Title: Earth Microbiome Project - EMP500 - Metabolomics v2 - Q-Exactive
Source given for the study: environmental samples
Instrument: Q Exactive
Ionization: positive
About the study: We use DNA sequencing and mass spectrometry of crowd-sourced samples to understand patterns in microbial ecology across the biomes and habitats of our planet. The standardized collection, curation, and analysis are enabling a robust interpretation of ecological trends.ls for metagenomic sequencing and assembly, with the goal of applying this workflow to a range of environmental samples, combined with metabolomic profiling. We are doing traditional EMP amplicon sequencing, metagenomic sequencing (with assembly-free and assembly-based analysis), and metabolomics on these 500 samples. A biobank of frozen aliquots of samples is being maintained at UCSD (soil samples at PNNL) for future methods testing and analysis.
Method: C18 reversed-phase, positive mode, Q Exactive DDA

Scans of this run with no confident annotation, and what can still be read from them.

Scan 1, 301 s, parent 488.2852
strong (>30%): 189.1122 [C9H17O4+] 227.1279 [C12H19O4+] 245.1384 [C12H21O5+]
medium (5-30%): 83.0856 [C6H11+] 93.0698 [C7H9+] 95.0855 [C7H11+] 97.1010 [C7H13+] 107.0858 [C8H11+] 125.0961 [C8H13O+] 135.1167 [C10H15+] 145.1010 [C11H13+] 163.1118 [C11H15O+] 171.1016 [C9H15O3+] 181.1219 [C11H17O2+] 283.1536 [C15H23O5+] 453.2475 [C24H37O8+ loss of H2O + NH3]
weak (<5%): 55.0547 57.0340 67.0546 71.0494 79.0544 [C6H7+] 81.0700 99.0442 109.1011 111.0806 119.0855 121.1013 125.0595 133.1012 135.0806 143.1064 153.0907 209.1173 245.1638 488.2896 [C24H42NO9+ (precursor)]
ID: Ion formula probably C24H42NO9+. This ion alone may not settle the call.

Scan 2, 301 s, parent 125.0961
strong (>30%): 55.0547 [C4H7+ loss of C4H6O] 69.0338 [C4H5O+ loss of C4H8] 81.0700 [C6H9+ loss of C2H4O] 83.0492 [C5H7O+ loss of C3H6] 84.9598 107.0855 [C8H11+ loss of H2O] 125.0963 [C8H13O+ (precursor)]
medium (5-30%): 55.0184 [C3H3O+ loss of C5H10] 56.9652 67.0546 [C5H7+ loss of C3H6O] 69.0703 [C5H9+ loss of C3H4O] 79.0544 [C6H7+ loss of C2H6O] 83.0856 [C6H11+ loss of C2H2O] 91.0543 [C7H7+ loss of CH6O] 97.0648 [C6H9O+ loss of C2H4] 97.1012 [C7H13+ loss of CO] 102.9702 116.9720 120.9809
weak (<5%): 53.0028 53.0393 55.9349 57.0340 [C3H5O+ loss of C5H8] 57.0703 57.9354 65.0388 95.0491 95.0858 97.0288 102.9482 105.0700 107.0492 109.0646 [C7H9O+ loss of CH4] 115.9643
ID: Ion C8H13O+, likely [M+H]+ of C8H12O; structure open.

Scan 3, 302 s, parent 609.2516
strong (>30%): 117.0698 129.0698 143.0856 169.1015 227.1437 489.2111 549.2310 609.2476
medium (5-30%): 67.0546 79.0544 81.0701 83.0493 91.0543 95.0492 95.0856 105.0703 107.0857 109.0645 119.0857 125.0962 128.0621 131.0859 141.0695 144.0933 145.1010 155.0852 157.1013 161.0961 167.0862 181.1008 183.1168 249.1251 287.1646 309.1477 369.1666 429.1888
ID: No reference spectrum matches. Candidate ion formulas, none certain: C28H42NaO13+ 0.37. Mass differences fit C2H4O2 to 549.2310, C6H12O6 to 429.1888. Small ions: 169.1015 C13H13+, 167.0862 C13H11+, 157.1013 C12H13+, 155.0852 C12H11+, 145.1010 C11H13+, 143.0856 C11H11+, 141.0695 C11H9+, 131.0859 C10H11+, 129.0698 C10H9+, 125.0962 C8H13O+, 119.0857 C9H11+, 117.0698 C9H9+, 109.0645 C7H9O+, 107.0857 C8H11+, 105.0703 C8H9+, 95.0856 C7H11+, 95.0492 C6H7O+, 91.0543 C7H7+, 83.0493 C5H7O+, 81.0701 C6H9+, 79.0544 C6H7+, 67.0546 C5H7+.

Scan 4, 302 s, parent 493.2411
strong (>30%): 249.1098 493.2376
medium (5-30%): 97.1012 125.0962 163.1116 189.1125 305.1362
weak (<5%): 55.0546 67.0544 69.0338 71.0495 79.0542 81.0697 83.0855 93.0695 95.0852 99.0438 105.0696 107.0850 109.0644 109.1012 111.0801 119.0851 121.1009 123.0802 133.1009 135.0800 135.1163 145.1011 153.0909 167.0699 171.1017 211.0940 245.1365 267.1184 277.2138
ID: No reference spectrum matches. Candidate ion formulas, none certain: C24H38NaO9+ 0.11. Small ions: 163.1116 C11H15O+, 125.0962 C8H13O+, 107.0850 C8H11+, 99.0438 C5H7O2+, 97.1012 C7H13+, 95.0852 C7H11+, 93.0695 C7H9+.

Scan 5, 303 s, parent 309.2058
strong (>30%): 99.0442 [C5H7O2+] 291.1948 [C18H27O3+ loss of H2O] 309.2043 [C18H29O4+ (precursor)]
medium (5-30%): 55.0184 [C3H3O+] 55.0548 [C4H7+] 57.0703 [C4H9+] 67.0547 [C5H7+] 71.0495 [C4H7O+] 71.0859 [C5H11+] 79.0545 [C6H7+] 81.0701 [C6H9+] 85.0649 [C5H9O+] 93.0699 [C7H9+] 95.0492 [C6H7O+] 95.0856 [C7H11+] 97.0649 [C6H9O+] 99.0804 [C6H11O+] 105.0699 [C8H9+] 107.0856 [C8H11+] 109.0647 [C7H9O+] 109.1011 [C8H13+] 111.0805 [C7H11O+ loss of C11H18O3] 119.0855 [C9H11+ loss of C9H18O4] 121.1013 123.0805 [C8H11O+ loss of C10H18O3] 125.0961 [C8H13O+ loss of C10H16O3] 133.1013 [C10H13+ loss of C8H16O4] 135.0807 [C9H11O+ loss of C9H18O3] 137.0962 [C9H13O+ loss of C9H16O3] 139.0755 [C8H11O2+ loss of C10H18O2] 149.0958 [C10H13O+ loss of C8H16O3] 151.1119 [C10H15O+ loss of C8H14O3] 163.1116 [C11H15O+ loss of C7H14O3] 193.1227 [C12H17O2+ loss of C6H12O2] 205.1231 [C13H17O2+ loss of C5H12O2] 273.1849 [C18H25O2+ loss of 2 H2O]
ID: A weak lead: FA 18:4;O2, C18H28O4, [M+H]+.

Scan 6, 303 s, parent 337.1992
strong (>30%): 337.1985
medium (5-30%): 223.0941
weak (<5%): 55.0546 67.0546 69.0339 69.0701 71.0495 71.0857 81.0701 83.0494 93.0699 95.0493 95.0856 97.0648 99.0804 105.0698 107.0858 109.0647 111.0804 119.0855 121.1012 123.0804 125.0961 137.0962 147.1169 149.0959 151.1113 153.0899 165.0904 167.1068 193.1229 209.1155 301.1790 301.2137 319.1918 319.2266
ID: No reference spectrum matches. Formula: undetermined. Mass differences fit 2 H2O to 301.1790. Small ions: 167.1068 C10H15O2+, 149.0959 C10H13O+, 147.1169 C11H15+, 137.0962 C9H13O+, 125.0961 C8H13O+, 123.0804 C8H11O+, 119.0855 C9H11+, 111.0804 C7H11O+, 109.0647 C7H9O+, 107.0858 C8H11+, 105.0698 C8H9+, 99.0804 C6H11O+, 97.0648 C6H9O+, 95.0856 C7H11+, 95.0493 C6H7O+, 93.0699 C7H9+, 83.0494 C5H7O+, 81.0701 C6H9+, 71.0857 C5H11+, 71.0495 C4H7O+, 69.0701 C5H9+, 69.0339 C4H5O+, 67.0546 C5H7+, 55.0546 C4H7+.

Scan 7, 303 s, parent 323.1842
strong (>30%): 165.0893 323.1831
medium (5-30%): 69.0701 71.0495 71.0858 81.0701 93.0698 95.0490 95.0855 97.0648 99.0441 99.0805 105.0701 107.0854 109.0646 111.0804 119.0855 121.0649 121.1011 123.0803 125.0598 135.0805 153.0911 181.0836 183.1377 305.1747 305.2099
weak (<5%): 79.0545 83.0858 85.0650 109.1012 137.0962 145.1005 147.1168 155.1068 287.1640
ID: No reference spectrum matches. Formula: undetermined. Mass differences fit H2O to 305.1747. Small ions: 155.1068 C9H15O2+, 147.1168 C11H15+, 145.1005 C11H13+, 137.0962 C9H13O+, 135.0805 C9H11O+, 125.0598 C7H9O2+, 123.0803 C8H11O+, 121.0649 C8H9O+, 119.0855 C9H11+, 111.0804 C7H11O+, 109.1012 C8H13+, 109.0646 C7H9O+, 107.0854 C8H11+, 105.0701 C8H9+, 99.0805 C6H11O+, 99.0441 C5H7O2+, 97.0648 C6H9O+, 95.0855 C7H11+, 95.0490 C6H7O+, 93.0698 C7H9+, 85.0650 C5H9O+, 83.0858 C6H11+, 81.0701 C6H9+, 79.0545 C6H7+, 71.0858 C5H11+, 71.0495 C4H7O+, 69.0701 C5H9+.

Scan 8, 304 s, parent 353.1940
strong (>30%): 353.1933 [C17H30NaO6+ (precursor)]
medium (5-30%): 55.0547 [C4H7+] 67.0546 [C5H7+] 79.0543 [C6H7+] 81.0700 [C6H9+] 93.0698 [C7H9+] 95.0854 [C7H11+] 99.0804 [C6H11O+] 107.0855 [C8H11+] 109.1012 [C8H13+] 125.0961 [C8H13O+] 209.1162 [C12H17O3+ loss of C5H13NaO3]
weak (<5%): 69.0702 [C5H9+] 71.0494 [C4H7O+] 71.0858 [C5H11+] 83.0856 [C6H11+] 91.0541 [C7H7+] 95.0492 [C6H7O+] 97.0647 [C6H9O+] 97.1013 [C7H13+] 105.0702 [C8H9+] 109.0647 [C7H9O+] 111.0802 [C7H11O+] 119.0856 [C9H11+] 121.1011 123.0802 [C8H11O+] 125.0593 [C7H9O2+] 133.1008 [C10H13+] 135.1167 [C10H15+] 147.1168 [C11H15+] 155.1067 [C9H15O2+ loss of C8H15NaO4] 163.1115 [C11H15O+ loss of C6H15NaO5] 165.1269 [C11H17O+ loss of C6H13NaO5] 183.1010 [C10H15O3+ loss of C7H15NaO3] 317.2115 335.1854
ID: Ion formula probably C17H30NaO6+. This ion alone may not settle the call.

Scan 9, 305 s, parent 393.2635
strong (>30%): 99.0441 [C5H7O2+] 183.1379 [C11H19O2+] 205.1224 [C13H17O2+ loss of C10H20O3] 223.1328 [C13H19O3+ loss of C10H18O2] 393.2638 [C23H37O5+ (precursor)]
medium (5-30%): 69.0338 [C4H5O+] 71.0495 [C4H7O+] 81.0701 [C6H9+] 93.0699 [C7H9+] 95.0857 [C7H11+] 97.0650 [C6H9O+] 99.0804 [C6H11O+] 107.0857 [C8H11+] 109.0649 [C7H9O+] 109.1012 [C8H13+] 111.0806 [C7H11O+] 119.0858 [C9H11+] 121.1013 123.0803 [C8H11O+] 125.0961 [C8H13O+] 127.1118 [C8H15O+] 133.1011 [C10H13+] 135.0801 [C9H11O+] 137.0962 [C9H13O+] 145.1011 [C11H13+] 149.0963 [C10H13O+] 155.1066 [C9H15O2+] 159.1169 [C12H15+] 161.0959 [C11H13O+] 163.1115 [C11H15O+] 165.1272 [C11H17O+] 187.1116 [C13H15O+] 265.1409 283.1513 357.2435 [C23H33O3+ loss of 2 H2O] 375.2554
ID: Ion formula C23H37O5+; adduct and structure open. This scan alone may not settle the call.

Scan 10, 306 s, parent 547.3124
strong (>30%): 55.0547 [C4H7+] 83.0856 [C6H11+] 97.1012 [C7H13+] 111.0804 [C7H11O+] 125.0961 [C8H13O+] 143.0704 [C7H11O3+] 175.0965 [C8H15O4+] 189.1121 [C9H17O4+] 213.1121 [C11H17O4+] 227.1279 [C12H19O4+] 245.1375 [C12H21O5+] 355.2124 [C19H31O6+ loss of C8H16O5] 373.2239
medium (5-30%): 67.0548 [C5H7+] 69.0702 [C5H9+] 81.0702 [C6H9+] 97.0650 [C6H9O+] 107.0858 [C8H11+] 129.0908 [C7H13O2+] 135.0805 [C9H11O+] 139.0753 [C8H11O2+] 153.0914 [C9H13O2+] 157.0858 [C8H13O3+] 161.0814 [C7H13O4+] 171.1022 [C9H15O3+] 199.0971 [C10H15O4+] 231.1227 [C11H19O5+] 341.1957 [C18H29O6+] 359.2049 [C18H31O7+ loss of C9H16O4] 369.2286 383.2079 387.1954 387.2420 401.2188 511.2943 529.3054
ID: Ion formula probably C27H47O11+.

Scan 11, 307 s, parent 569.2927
strong (>30%): 125.0961 [C8H13O+] 381.1866 569.2924 [C27H46NaO11+ (precursor)]
medium (5-30%): 55.0547 [C4H7+] 67.0547 [C5H7+] 69.0701 [C5H9+] 79.0544 [C6H7+] 81.0699 [C6H9+] 83.0857 [C6H11+] 93.0698 [C7H9+] 95.0856 [C7H11+] 97.1011 [C7H13+] 107.0853 [C8H11+] 111.0806 [C7H11O+] 133.1010 [C10H13+] 143.0701 [C7H11O3+] 151.1115 [C10H15O+] 175.0963 [C8H15O4+] 183.0627 [C7H12NaO4+] 183.0992 [C8H16NaO3+] 189.1119 [C9H17O4+] 197.0780 [C8H14NaO4+] 199.0968 [C10H15O4+] 211.0939 [C9H16NaO4+] 213.1121 [C11H17O4+] 227.1275 [C12H19O4+] 245.1393 249.1084 395.2037 [C19H32NaO7+ loss of C8H14O4] 409.1776 409.2209
weak (<5%): 109.1012 [C8H13+] 119.0855 [C9H11+] 137.0962 [C9H13O+] 153.0906 [C9H13O2+] 267.1184
ID: Ion formula probably C27H46NaO11+.

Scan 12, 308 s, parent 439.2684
strong (>30%): 55.0547 [C4H7+] 67.0546 [C5H7+] 81.0700 [C6H9+] 83.0856 [C6H11+] 93.0699 [C7H9+] 97.1012 [C7H13+] 107.0855 [C8H11+] 125.0961 [C8H13O+] 149.1325 [C11H17+] 189.1120 [C9H17O4+] 227.1275 [C12H19O4+] 439.2688 [C24H39O7+ (precursor)]
medium (5-30%): 69.0338 [C4H5O+] 69.0702 [C5H9+] 71.0494 [C4H7O+] 79.0544 [C6H7+] 83.0493 [C5H7O+] 85.0649 [C5H9O+] 91.0542 [C7H7+] 95.0856 [C7H11+] 97.0649 [C6H9O+] 105.0699 [C8H9+] 109.1009 [C8H13+] 111.0802 [C7H11O+] 117.0697 [C9H9+] 121.1012 131.0854 [C10H11+] 133.1012 [C10H13+] 135.0803 [C9H11O+] 135.1167 [C10H15+] 143.1064 [C8H15O2+] 153.0907 [C9H13O2+] 159.1168 [C12H15+] 171.1021 [C9H15O3+] 177.1274 [C12H17O+] 195.1379 [C12H19O2+]
ID: Ion formula probably C24H39O7+.

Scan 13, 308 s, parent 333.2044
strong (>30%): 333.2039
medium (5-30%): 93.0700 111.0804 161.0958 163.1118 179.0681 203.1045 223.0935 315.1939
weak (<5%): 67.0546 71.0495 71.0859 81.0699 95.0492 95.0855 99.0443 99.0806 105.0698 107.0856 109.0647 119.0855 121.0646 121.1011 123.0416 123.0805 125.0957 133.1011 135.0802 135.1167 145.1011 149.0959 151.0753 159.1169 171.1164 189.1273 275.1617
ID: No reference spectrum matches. Candidate ion formulas, none certain: C18H30NaO4+ 0.18. Mass differences fit H2O to 315.1939. Small ions: 171.1164 C13H15+, 163.1118 C11H15O+, 159.1169 C12H15+, 149.0959 C10H13O+, 145.1011 C11H13+, 135.1167 C10H15+, 135.0802 C9H11O+, 133.1011 C10H13+, 125.0957 C8H13O+, 123.0805 C8H11O+, 121.0646 C8H9O+, 119.0855 C9H11+, 111.0804 C7H11O+, 109.0647 C7H9O+, 107.0856 C8H11+, 105.0698 C8H9+, 99.0806 C6H11O+, 99.0443 C5H7O2+, 95.0855 C7H11+, 95.0492 C6H7O+, 93.0700 C7H9+, 81.0699 C6H9+, 71.0859 C5H11+, 71.0495 C4H7O+, 67.0546 C5H7+.

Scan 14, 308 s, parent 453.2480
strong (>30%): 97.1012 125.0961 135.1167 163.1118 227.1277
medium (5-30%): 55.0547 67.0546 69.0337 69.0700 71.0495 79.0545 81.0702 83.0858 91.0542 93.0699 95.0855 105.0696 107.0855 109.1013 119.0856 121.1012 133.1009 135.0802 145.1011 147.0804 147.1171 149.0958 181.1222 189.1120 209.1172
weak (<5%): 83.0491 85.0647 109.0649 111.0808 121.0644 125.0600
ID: The ion at 227.1277 would be the monomer if this is a proton-bound dimer. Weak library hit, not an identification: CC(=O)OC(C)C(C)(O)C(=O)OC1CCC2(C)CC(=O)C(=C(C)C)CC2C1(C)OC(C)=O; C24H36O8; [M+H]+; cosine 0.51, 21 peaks. Candidate ion formulas, none certain: C24H37O8+ 0.85. Under C24H37O8+: peaks explained: 227.1277 C12H19O4+, 209.1172 C12H17O3+, 189.1120 C9H17O4+, 181.1222 C11H17O2+, 163.1118 C11H15O+, 149.0958 C10H13O+, 147.1171 C11H15+, 147.0804 C10H11O+, 145.1011 C11H13+, 135.1167 C10H15+, 135.0802 C9H11O+, 133.1009 C10H13+, 125.0961 C8H13O+, 125.0600 C7H9O2+, 121.0644 C8H9O+, 119.0856 C9H11+, 111.0808 C7H11O+, 109.1013 C8H13+, 109.0649 C7H9O+, 107.0855 C8H11+, 105.0696 C8H9+, 97.1012 C7H13+, 95.0855 C7H11+, 93.0699 C7H9+, 91.0542 C7H7+, 85.0647 C5H9O+, 83.0858 C6H11+, 83.0491 C5H7O+, 81.0702 C6H9+, 79.0545 C6H7+, 71.0495 C4H7O+, 69.0700 C5H9+, 69.0337 C4H5O+, 67.0546 C5H7+, 55.0547 C4H7+.

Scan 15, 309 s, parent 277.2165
strong (>30%): 81.0700 [C6H9+ loss of C12H20O2] 93.0699 [C7H9+ loss of C11H20O2] 95.0855 [C7H11+ loss of C11H18O2] 107.0855 [C8H11+ loss of C10H18O2] 121.1012 125.0961 [C8H13O+ loss of C10H16O] 135.1167 [C10H15+ loss of C8H14O2] 149.1324 [C11H17+ loss of C7H12O2] 277.2161 [C18H29O2+ (precursor)]
medium (5-30%): 67.0546 [C5H7+] 69.0338 [C4H5O+] 69.0702 [C5H9+] 71.0859 [C5H11+] 79.0544 [C6H7+ loss of C12H22O2] 83.0855 [C6H11+ loss of C12H18O2] 91.0543 [C7H7+ loss of C11H22O2] 97.0648 [C6H9O+ loss of C12H20O] 99.0441 [C5H7O2+ loss of C13H22] 99.0804 [C6H11O+ loss of C12H18O] 105.0700 [C8H9+ loss of C10H20O2] 109.0647 [C7H9O+ loss of C11H20O] 109.1012 [C8H13+ loss of C10H16O2] 119.0855 [C9H11+ loss of C9H18O2] 123.0804 [C8H11O+ loss of C10H18O] 123.1167 [C9H15+ loss of C9H14O2] 133.1011 [C10H13+ loss of C8H16O2] 137.0963 [C9H13O+ loss of C9H16O] 145.1011 [C11H13+ loss of C7H16O2] 147.1167 [C11H15+ loss of C7H14O2] 149.0963 [C10H13O+ loss of C8H16O] 159.1170 [C12H15+ loss of C6H14O2] 161.1324 [C12H17+ loss of C6H12O2] 179.1066 [C11H15O2+ loss of C7H14] 201.1635 [C15H21+ loss of C3H8O2] 241.1950 [C18H25+ loss of 2 H2O] 259.2054 [C18H27O+ loss of H2O]
ID: Ion formula C18H29O2+; adduct and structure open. This scan alone may not settle the call.
